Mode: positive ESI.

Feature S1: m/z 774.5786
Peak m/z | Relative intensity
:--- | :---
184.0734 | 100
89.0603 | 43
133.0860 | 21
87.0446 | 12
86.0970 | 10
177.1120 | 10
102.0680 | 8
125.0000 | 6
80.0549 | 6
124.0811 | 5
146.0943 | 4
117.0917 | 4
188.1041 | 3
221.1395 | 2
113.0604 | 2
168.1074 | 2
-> Ion formula probably C46H81NO6P+. (p = 0.57). Observed at 8.1 min.
Fragment ions: 86.0970: C5H12N+; 87.0446: C4H7O2+; 125.0000: C2H6O4P+; 184.0734: C5H15NO4P+

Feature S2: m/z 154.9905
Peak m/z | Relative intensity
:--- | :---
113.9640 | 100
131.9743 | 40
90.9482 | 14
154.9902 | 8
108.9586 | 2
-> Reads as inorganic or metal-containing ion. (p = 0.80). Observed at 8.1 min.

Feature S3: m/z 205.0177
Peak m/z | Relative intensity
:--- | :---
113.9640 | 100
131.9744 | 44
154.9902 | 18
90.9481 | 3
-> Reads as inorganic or metal-containing ion. (p = 0.80). Observed at 8.1 min.

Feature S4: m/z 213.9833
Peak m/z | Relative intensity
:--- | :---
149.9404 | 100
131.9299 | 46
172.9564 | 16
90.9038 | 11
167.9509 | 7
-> Reads as inorganic or metal-containing ion. (p = 0.80). Observed at 8.1 min.

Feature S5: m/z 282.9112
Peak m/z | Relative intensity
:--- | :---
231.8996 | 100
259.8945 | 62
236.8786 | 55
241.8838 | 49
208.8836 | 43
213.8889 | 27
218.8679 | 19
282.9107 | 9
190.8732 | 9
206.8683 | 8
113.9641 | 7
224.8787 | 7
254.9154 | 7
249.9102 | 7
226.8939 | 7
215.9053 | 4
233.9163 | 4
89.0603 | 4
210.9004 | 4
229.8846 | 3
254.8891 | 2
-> Reads as inorganic or metal-containing ion. (p = 0.80). Observed at 8.1 min.

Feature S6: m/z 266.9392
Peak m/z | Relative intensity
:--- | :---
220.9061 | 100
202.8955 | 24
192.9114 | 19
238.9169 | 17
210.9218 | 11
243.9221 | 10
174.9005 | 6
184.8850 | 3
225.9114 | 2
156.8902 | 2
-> Reads as inorganic or metal-containing ion. (p = 0.80). Observed at 8.1 min.

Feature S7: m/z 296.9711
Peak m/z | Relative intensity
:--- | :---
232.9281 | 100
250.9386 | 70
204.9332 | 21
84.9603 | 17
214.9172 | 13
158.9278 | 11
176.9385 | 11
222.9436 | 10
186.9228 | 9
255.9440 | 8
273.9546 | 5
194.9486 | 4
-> Reads as inorganic or metal-containing ion. (p = 0.80). Observed at 8.1 min.

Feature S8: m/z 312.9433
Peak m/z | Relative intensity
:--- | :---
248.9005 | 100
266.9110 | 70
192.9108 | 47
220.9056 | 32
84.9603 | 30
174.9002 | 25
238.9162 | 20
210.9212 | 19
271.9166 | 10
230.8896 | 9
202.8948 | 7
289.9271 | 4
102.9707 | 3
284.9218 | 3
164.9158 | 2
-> Reads as inorganic or metal-containing ion. (p = 0.80). Observed at 8.1 min.

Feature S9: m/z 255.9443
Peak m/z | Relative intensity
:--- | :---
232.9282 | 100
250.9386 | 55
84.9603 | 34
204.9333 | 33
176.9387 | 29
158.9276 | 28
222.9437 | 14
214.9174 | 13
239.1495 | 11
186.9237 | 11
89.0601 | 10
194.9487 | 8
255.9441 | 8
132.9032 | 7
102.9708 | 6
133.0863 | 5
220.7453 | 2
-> Reads as inorganic or metal-containing ion. (p = 0.80). Observed at 8.1 min.

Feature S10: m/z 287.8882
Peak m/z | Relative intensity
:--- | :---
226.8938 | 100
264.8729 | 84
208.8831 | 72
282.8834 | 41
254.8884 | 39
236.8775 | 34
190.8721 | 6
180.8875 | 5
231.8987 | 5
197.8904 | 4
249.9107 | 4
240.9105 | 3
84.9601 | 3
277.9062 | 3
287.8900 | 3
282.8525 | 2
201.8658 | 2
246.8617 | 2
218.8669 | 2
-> Reads as inorganic or metal-containing ion. (p = 0.80). Observed at 8.2 min.

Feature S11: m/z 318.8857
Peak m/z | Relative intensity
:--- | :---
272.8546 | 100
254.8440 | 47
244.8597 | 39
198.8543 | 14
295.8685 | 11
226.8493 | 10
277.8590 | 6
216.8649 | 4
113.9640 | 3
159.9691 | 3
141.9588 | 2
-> Reads as inorganic or metal-containing ion. (p = 0.80). Observed at 8.2 min.

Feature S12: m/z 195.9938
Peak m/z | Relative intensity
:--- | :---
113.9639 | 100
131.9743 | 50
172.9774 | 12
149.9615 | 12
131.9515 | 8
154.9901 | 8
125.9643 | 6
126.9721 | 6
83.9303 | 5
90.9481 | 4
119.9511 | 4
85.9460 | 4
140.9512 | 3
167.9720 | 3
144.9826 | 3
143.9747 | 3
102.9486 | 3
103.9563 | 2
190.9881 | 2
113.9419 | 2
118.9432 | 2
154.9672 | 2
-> Reads as inorganic or metal-containing ion. (p = 0.80). Observed at 8.2 min.

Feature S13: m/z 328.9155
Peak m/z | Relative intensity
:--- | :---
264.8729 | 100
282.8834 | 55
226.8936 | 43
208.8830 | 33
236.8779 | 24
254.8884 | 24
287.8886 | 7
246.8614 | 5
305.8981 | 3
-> Reads as inorganic or metal-containing ion. (p = 0.80). Observed at 8.2 min.

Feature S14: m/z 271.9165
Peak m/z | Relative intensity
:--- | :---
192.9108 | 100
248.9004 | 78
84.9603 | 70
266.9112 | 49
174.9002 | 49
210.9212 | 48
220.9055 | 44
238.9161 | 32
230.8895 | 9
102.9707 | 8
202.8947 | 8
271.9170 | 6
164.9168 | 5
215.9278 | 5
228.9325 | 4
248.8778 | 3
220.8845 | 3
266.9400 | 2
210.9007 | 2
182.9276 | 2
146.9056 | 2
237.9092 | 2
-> Reads as inorganic or metal-containing ion. (p = 0.80). Observed at 8.2 min.

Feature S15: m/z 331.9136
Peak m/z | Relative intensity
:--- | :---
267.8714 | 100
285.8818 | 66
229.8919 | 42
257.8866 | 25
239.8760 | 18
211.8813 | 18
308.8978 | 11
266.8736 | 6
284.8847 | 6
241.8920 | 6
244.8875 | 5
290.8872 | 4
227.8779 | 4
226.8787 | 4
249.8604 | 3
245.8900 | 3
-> Reads as inorganic or metal-containing ion. (p = 0.80). Observed at 8.3 min.
